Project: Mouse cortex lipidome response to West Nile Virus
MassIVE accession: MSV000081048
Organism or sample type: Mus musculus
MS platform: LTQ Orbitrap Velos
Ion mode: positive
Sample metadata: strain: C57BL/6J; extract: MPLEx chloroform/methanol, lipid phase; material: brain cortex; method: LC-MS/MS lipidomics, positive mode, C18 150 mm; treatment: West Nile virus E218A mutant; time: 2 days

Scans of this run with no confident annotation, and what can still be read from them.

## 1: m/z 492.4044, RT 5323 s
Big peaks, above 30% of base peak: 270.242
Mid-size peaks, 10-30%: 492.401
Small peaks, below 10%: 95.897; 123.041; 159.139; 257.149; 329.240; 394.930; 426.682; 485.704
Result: Ranked ion formulas (unconfirmed): C30H54NO4+, score 0.16.

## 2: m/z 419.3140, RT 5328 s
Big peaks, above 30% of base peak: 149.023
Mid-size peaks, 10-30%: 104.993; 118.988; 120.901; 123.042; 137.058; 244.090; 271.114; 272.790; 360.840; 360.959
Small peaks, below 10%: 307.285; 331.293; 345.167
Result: Ion formula probably C26H43O4+.

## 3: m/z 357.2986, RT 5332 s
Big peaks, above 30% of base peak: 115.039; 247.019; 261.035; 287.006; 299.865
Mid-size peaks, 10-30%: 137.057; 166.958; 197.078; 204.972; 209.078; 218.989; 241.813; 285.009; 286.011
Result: Likely formula C21H40O4 ([M+H]+, ion C21H41O4+).

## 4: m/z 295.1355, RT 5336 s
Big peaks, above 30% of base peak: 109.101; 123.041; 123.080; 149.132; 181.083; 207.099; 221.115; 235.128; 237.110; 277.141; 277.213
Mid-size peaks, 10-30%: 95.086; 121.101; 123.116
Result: Low-mass fragments fit 149.132 C11H17+, 123.080 C8H11O+, 109.101 C8H13+.

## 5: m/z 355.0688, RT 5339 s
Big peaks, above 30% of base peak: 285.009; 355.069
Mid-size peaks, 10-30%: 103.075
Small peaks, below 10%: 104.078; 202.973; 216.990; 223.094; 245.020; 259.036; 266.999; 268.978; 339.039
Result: Reads as siloxane background ion.

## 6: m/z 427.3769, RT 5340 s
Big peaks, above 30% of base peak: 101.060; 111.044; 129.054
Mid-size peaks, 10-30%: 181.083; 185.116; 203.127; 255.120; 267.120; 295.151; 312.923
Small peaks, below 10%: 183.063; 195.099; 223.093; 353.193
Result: Likely formula C26H50O4 ([M+H]+, ion C26H51O4+). Likely class: Fatty Acyls.
Structure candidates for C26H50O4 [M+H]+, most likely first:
  bis(8-methylnonyl) hexanedioate, CC(C)CCCCCCCOC(=O)CCCCC(=O)OCCCCCCCC(C)C (0.09)
  didecyl hexanedioate, CCCCCCCCCCOC(=O)CCCCC(=O)OCCCCCCCCCC (0.06)
  not listed (0.85)

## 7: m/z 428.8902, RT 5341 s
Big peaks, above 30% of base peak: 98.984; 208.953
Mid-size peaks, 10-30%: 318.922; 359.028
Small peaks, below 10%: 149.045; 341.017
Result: [M+H]+ of C9H15Cl6O4P; probably Tris(1,3-dichloro-2-propyl) phosphate, O=P(OC(CCl)CCl)(OC(CCl)CCl)OC(CCl)CCl or a near isomer. Likely class: Organic phosphoric acids and derivatives.
Structure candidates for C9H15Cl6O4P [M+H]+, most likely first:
  Tris(1,3-dichloro-2-propyl) phosphate, O=P(OC(CCl)CCl)(OC(CCl)CCl)OC(CCl)CCl (0.49)
  not listed (0.51)

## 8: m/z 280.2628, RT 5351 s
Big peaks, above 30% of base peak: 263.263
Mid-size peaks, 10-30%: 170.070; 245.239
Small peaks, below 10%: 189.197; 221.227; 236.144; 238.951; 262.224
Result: Ion formula probably C18H34NO+.

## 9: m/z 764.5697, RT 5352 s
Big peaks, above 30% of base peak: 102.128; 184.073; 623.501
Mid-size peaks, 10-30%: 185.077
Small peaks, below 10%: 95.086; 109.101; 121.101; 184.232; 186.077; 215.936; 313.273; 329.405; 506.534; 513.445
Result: Low-mass fragments fit 102.128 C6H16N+, 95.086 C7H11+.

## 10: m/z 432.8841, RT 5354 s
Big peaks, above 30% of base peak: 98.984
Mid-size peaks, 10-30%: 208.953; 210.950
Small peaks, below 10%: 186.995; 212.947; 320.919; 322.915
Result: Reads as inorganic or metal-containing ion.

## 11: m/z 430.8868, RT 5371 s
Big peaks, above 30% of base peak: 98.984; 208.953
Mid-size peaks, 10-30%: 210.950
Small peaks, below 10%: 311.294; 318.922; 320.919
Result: Reads as inorganic or metal-containing ion.

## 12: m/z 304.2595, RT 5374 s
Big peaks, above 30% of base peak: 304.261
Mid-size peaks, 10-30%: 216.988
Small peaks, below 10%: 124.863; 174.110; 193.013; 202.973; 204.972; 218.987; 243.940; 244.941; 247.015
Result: The ion is C18H35NNaO+. Another ion of the same compound would help confirm this.

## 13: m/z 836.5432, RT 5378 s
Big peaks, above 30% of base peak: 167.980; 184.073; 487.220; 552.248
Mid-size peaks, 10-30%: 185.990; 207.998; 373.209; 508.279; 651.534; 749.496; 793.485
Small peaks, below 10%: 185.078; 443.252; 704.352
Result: Ion formula probably C46H79NO10P+.

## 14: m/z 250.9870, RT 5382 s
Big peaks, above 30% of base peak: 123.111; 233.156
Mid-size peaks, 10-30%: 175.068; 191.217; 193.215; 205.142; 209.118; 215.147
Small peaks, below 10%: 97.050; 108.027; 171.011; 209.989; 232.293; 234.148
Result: Reads as inorganic or metal-containing ion. A better scan would help confirm this.

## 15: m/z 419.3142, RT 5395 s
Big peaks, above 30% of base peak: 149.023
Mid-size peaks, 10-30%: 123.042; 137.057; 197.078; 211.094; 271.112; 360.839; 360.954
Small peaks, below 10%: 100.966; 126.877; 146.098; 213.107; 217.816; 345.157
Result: Likely formula C26H42O4 ([M+H]+, ion C26H43O4+).

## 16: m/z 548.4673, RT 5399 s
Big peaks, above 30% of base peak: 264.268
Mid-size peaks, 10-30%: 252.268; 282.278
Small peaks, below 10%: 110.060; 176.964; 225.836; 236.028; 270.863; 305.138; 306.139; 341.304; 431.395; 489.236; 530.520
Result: Low-mass fragments fit 110.060 C6H8NO+. Ranked ion formulas (unconfirmed): C34H62NO4+, score 0.33.
